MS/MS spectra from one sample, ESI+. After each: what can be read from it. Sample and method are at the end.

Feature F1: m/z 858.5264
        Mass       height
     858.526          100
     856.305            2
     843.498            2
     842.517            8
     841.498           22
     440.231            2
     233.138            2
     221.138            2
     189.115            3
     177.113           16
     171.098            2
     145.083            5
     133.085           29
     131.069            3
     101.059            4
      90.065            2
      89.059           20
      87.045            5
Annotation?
Ion formula probably C37H80NO20+. This scan alone may not settle the call. Observed at 3.0 min.
Structure candidates for C37H76O20 [M+NH4]+, most likely first: OCCOCCOCCOCCOCC(COCCOCCOCCOCCO)(COCCOCCOCCOCCO)COCCOCCOCCOCCO: 27%; other: 73%
Peak assignments: 858.526 = precursor; 841.498 = C37H77O20+ (loss of NH3); 233.138 = C11H21O5+; 133.085 = C6H13O3+; 131.069 = C6H11O3+; 101.059 = C5H9O2+; 89.059 = C4H9O2+

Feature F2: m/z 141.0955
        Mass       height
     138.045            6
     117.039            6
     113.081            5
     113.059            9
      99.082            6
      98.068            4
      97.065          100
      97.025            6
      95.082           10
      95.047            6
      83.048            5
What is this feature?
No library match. No formula scored well. Observed at 0.7 min.

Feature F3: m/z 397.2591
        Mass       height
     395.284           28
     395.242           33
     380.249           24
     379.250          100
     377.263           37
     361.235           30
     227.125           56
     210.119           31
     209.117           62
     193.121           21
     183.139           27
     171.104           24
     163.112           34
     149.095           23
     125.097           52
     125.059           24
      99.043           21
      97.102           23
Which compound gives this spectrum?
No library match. No formula scored well. Small ions: 149.095 C10H13O+. Observed at 4.5 min.

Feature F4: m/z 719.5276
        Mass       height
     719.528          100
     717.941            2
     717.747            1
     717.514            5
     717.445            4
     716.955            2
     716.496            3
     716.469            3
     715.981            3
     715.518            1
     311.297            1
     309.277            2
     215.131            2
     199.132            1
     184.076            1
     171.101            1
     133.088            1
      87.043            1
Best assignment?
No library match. No formula scored well. Small ions: 171.101 C9H15O3+, 87.043 C4H7O2+. Observed at 7.6 min.

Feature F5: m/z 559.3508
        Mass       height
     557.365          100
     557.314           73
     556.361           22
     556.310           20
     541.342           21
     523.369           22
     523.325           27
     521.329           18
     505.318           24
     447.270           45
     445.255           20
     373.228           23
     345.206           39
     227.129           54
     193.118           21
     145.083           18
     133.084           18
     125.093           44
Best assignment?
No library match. No formula scored well. Neutral losses: 3 H2O to 505.318. Observed at 5.2 min.

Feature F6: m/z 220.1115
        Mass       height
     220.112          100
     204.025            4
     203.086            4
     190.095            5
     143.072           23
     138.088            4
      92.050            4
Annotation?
[M+H]+ of C16H13N; best candidate, uncertain: N-Phenyl-2-naphthylamine, c1ccc(Nc2ccc3ccccc3c2)cc1. Likely class: Naphthalenes. Observed at 5.8 min.
Structure candidates for C16H13N [M+H]+, most likely first: N-Phenyl-2-naphthylamine, c1ccc(Nc2ccc3ccccc3c2)cc1: 61%; N-Phenyl-1-naphthylamine, c1ccc(Nc2cccc3ccccc23)cc1: 21%; other: 18%
Peak assignments: 220.112 = precursor; 143.072 = C10H9N+•; 92.050 = C6H6N+

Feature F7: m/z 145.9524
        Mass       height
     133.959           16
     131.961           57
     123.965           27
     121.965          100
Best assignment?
Reads as inorganic or metal-containing ion. Observed at 9.6 min.

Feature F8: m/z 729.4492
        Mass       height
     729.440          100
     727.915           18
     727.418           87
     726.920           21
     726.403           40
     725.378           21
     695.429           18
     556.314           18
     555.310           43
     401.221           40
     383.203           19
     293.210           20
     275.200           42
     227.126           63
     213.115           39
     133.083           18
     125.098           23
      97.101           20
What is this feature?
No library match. No formula scored well. Small ions: 97.101 C7H13+. Observed at 5.6 min.

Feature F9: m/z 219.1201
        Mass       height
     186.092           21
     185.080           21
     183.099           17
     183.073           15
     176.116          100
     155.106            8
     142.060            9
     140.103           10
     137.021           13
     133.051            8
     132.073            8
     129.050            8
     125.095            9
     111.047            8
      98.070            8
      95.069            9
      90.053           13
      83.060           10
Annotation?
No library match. No formula scored well. Neutral losses: 2 H2O to 183.099. Small ions: 155.106 C9H15O2+, 142.060 C5H8N3O2+, 125.095 C8H13O+, 98.070 C4H8N3+, 83.060 C4H7N2+. Observed at 0.6 min.

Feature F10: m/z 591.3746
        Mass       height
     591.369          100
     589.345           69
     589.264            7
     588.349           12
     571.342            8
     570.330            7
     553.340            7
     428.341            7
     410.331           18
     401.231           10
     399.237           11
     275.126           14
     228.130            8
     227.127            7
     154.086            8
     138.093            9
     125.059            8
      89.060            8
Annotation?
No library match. No formula scored well. Small ions: 154.086 C8H12NO2+, 125.059 C7H9O2+, 89.060 C4H9O2+. Observed at 5.5 min.

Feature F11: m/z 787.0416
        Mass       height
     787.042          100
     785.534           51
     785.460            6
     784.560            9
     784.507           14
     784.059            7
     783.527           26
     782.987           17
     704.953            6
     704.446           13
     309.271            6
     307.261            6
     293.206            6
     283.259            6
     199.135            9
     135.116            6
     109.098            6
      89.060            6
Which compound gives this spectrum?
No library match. No formula scored well. Small ions: 135.116 C10H15+, 89.060 C4H9O2+. Observed at 8.3 min.

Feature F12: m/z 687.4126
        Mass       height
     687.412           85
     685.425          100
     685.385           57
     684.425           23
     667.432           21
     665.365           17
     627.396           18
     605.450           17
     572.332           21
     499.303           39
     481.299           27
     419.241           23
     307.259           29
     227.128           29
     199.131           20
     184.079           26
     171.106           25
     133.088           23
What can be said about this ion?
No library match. No formula scored well. Observed at 5.7 min.

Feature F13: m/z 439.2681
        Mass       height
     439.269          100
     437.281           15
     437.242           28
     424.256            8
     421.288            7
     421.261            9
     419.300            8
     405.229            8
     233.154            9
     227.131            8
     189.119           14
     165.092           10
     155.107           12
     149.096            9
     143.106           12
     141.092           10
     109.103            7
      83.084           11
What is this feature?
Ion formula probably C24H39O7+. Observed at 4.7 min.
